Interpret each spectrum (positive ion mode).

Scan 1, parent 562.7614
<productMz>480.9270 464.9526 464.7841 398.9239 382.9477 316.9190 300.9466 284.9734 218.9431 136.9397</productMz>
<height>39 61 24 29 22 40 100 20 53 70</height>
Reads as inorganic or metal-containing ion. It comes off at 0.4 min.

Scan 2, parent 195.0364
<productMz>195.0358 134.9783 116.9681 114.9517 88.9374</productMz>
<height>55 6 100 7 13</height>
Reads as inorganic or metal-containing ion. It comes off at 1.1 min.

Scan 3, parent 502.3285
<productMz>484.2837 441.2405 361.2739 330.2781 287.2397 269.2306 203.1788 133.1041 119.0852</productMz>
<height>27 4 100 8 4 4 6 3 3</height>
A weak lead: LPC 18:2, C26H50NO7P, [M+H-H2O]+. This ion alone may not settle the call. It comes off at 1.4 min.
Peak assignments: 361.2739: C23H37O3+ | 330.2781: C22H36NO+ | 203.1788: C15H23+

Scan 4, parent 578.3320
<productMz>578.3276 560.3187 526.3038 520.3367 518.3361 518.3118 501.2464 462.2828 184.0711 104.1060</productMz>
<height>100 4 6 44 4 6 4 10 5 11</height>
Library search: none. No confident formula. Losses from the precursor: C2H4O2 to 518.3118. Low-mass fragments fit 104.1060 C5H14NO+. It comes off at 1.7 min.

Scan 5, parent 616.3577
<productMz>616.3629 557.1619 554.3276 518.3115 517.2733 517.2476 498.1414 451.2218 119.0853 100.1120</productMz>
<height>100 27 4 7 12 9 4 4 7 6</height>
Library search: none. No confident formula. Low-mass fragments fit 119.0853 C9H11+, 100.1120 C6H14N+. It comes off at 2.0 min.

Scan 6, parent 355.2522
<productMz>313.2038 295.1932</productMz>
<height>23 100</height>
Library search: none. Formula candidates: C18H35N4OS+ (73% of fragment height). It comes off at 2.4 min.

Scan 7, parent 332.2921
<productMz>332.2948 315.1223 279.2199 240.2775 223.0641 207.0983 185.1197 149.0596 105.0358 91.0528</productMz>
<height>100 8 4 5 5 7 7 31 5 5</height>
Ion formula C20H39NNaO+; adduct and structure open. This ion alone may not settle the call. It comes off at 3.8 min.

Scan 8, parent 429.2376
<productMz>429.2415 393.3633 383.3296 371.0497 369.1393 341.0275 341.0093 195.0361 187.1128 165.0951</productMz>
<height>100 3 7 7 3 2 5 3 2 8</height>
Tentative composition C24H38KO4+. This ion alone may not settle the call. It comes off at 4.2 min.

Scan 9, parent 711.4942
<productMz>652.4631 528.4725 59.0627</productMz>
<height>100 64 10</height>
Tentative composition C42H67N2O7+. This ion alone may not settle the call. It comes off at 5.6 min.
Peak assignments: 652.4631: C40H62NO6+ (C2H5NO lost)

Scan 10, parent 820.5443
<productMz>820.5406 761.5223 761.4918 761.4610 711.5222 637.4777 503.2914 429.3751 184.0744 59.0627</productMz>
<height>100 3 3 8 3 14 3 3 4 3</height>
Ion C44H80NNaO9P+, likely [M+Na]+ of C44H80NO9P; structure open. It comes off at 5.6 min.
Peak assignments: 820.5406: precursor | 503.2914: C27H45NaO5P+ | 429.3751: C29H49O2+

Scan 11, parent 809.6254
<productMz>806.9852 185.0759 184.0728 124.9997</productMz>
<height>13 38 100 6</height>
Tentative composition C47H87NO7P+. It comes off at 6.5 min.

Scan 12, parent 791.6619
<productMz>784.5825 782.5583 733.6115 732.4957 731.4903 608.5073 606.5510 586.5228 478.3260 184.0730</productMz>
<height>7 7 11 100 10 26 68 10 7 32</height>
Tentative composition C44H92N2O7P+. It comes off at 6.8 min.

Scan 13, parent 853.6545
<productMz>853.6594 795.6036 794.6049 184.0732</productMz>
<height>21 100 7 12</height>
Tentative composition C49H91NO8P+. The selected precursor is its M+1 isotope peak. It comes off at 7.2 min.

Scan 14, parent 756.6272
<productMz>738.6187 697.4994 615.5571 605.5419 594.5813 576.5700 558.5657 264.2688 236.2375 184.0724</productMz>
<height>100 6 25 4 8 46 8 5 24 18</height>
Ion formula C44H86NO8+; adduct and structure open. Likely class: Sphingolipids. It comes off at 7.5 min.
Peak assignments: 615.5571: C37H75O6+ | 594.5813: C38H76NO3+ | 576.5700: C38H74NO2+ | 558.5657: C38H72NO+ | 264.2688: C18H34N+ | 236.2375: C16H30N+

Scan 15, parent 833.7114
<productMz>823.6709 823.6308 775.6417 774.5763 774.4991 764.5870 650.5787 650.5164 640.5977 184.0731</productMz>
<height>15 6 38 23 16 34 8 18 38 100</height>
Tentative composition C47H98N2O7P+. This scan alone may not settle the call. It comes off at 8.3 min.
Peak assignments: 650.5164: C35H73NO7P+ | 184.0731: C5H15NO4P+

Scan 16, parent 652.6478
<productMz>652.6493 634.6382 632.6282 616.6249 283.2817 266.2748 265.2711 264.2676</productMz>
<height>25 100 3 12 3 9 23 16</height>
Ion formula C42H84NO3+; adduct and structure open. The selected precursor is its M+2 isotope peak. It comes off at 9.0 min.

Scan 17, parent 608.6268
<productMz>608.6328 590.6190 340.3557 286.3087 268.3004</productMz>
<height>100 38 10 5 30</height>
Ion C40H82NO2+, likely [M+H]+ of C40H81NO2; structure open. Likely class: Fatty Acyls. It comes off at 9.0 min.
Candidates for C40H81NO2 [M+H]+, with the chance of each: N-[(2S,3R)-3-hydroxyoctadecan-2-yl]docosanamide, CCCCCCCCCCCCCCCCCCCCCC(=O)NC(C)C(O)CCCCCCCCCCCCCCC 0.30 | CCCCCCCCCCCCCCCCCCCCCC(=O)NC(CO)CCCCCCCCCCCCCCCC (in silico) 0.05 | something else 0.65
Peak assignments: 608.6328: precursor | 340.3557: C22H46NO+ | 286.3087: C18H40NO+ | 268.3004: C18H38N+

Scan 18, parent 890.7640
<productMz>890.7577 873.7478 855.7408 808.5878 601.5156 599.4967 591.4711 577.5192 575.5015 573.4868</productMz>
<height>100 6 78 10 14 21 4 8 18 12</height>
Tentative composition C55H102NO7+. The selected precursor is its M+2 isotope peak. It comes off at 9.2 min.

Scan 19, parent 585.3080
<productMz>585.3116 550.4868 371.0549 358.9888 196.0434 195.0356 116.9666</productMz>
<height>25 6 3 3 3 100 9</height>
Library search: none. Formula candidates: C30H51O7P2+ (69% of fragment height). It comes off at 11.3 min.

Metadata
Organism or sample type: Homo sapiens
Study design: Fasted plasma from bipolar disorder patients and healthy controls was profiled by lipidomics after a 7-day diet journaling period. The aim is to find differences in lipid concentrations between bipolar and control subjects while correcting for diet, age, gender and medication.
This injection: clinical group: healthy control; material: fasted plasma; method: positive mode QTOF
Dataset: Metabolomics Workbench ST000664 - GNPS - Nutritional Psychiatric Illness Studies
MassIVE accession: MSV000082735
